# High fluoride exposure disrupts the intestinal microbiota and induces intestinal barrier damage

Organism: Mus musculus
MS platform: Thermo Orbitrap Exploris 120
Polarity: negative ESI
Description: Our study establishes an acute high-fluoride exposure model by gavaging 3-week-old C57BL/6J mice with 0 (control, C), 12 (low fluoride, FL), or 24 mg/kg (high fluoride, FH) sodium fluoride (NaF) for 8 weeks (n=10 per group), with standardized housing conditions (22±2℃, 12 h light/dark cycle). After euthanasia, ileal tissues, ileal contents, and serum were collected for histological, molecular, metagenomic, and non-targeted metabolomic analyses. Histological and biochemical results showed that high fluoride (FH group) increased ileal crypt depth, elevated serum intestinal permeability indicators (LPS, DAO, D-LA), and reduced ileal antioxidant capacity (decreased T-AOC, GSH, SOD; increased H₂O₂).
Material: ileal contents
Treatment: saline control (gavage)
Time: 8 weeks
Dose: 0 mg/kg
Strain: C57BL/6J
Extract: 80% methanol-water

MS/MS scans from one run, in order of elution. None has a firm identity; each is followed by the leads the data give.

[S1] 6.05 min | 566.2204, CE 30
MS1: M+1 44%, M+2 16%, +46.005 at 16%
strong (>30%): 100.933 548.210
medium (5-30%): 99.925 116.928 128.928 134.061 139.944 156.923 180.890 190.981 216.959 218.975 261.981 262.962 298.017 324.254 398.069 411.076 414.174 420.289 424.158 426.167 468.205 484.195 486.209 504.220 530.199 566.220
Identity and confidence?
Mass differences fit H2O to 548.210, 2 H2O to 530.199.

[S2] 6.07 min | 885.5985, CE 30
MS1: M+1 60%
strong (>30%): 442.295 [C27H40NO4-]
medium (5-30%): 180.066 [C9H10NO3-] 398.306 [C26H40NO2-]
weak (<5%): 443.298
Which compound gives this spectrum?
Best ion formula, uncertain: C54H81N2O8-. Another ion of the same compound would help confirm this.

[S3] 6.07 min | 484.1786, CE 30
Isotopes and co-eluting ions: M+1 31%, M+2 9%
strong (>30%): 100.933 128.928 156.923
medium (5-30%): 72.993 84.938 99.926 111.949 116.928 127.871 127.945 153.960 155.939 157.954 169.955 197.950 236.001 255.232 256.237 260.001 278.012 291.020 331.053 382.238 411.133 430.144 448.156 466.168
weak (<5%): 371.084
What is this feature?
Mass differences fit H2O to 466.168.

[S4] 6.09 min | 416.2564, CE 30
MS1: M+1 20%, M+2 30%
strong (>30%): 336.254 [C20H34NO3- loss of C2H5ClO] 380.279 [C22H38NO4- loss of HCl]
medium (5-30%): 74.025 [C2H4NO2-] 144.155 168.870 180.066 [C9H10NO3-] 216.853 247.997 280.236 292.262 318.242 380.208
Which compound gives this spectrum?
C22H39ClNO4-; most likely C22H39NO4 as [M+Cl]-. No structure assigned.

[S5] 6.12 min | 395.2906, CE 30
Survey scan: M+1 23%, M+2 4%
strong (>30%): 74.025 [C2H4NO2-] 360.253 [C22H34NO3- loss of H2O + NH3] 378.283
medium (5-30%): 70.030 [C3H4NO-] 96.009 [C4H2NO2-] 114.019 [C4H4NO3-] 115.023 131.046 [C4H7N2O3-] 164.071 [C9H10NO2-] 280.264 [C18H34NO-] 281.268 352.306 377.281 [C22H37N2O3- loss of H2O]
weak (<5%): 58.030 [C2H4NO-] 132.050 334.295 361.259
Best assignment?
Best ion formula, uncertain: C22H39N2O4-.

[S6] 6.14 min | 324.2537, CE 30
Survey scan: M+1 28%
strong (>30%): 88.040 [C3H6NO2-] 324.254 [C19H34NO3- precursor]
Annotation?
Tentatively the lipid FA 16:1 amide of alanine (C19H35NO3, [M-H]-).

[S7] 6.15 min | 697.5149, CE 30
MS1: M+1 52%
strong (>30%): 74.025 [C2H4NO2-] 336.254 [C20H34NO3-] 360.253 [C22H34NO3-]
medium (5-30%): 116.928 331.249 337.258 361.257
weak (<5%): 113.024 152.995
Identity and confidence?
Best ion formula, uncertain: C42H69N2O6-. Another ion of the same compound would help confirm this.

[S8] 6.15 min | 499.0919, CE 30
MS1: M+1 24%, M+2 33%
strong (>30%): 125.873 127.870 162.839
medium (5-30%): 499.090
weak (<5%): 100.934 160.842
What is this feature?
Reads as inorganic or metal-containing ion.
